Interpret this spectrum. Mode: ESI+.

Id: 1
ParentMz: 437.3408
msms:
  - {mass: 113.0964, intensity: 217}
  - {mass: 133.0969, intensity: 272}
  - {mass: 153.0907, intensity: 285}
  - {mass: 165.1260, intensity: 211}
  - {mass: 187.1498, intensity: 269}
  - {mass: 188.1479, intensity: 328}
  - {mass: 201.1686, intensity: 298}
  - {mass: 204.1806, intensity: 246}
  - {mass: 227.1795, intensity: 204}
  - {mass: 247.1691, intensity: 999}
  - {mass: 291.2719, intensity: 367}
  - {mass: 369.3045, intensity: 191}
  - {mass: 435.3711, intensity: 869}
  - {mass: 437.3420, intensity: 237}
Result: Ion formula probably C30H45O2+. Some main peaks are unassigned, so the spectrum may be mixed. Retention 7.3 min.

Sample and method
Sample origin: Homo sapiens
Mass spectrometer: maXis
Preparation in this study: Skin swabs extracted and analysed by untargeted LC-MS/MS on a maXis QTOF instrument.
Material: skin swab
Clinical group: psoriasis
Dataset: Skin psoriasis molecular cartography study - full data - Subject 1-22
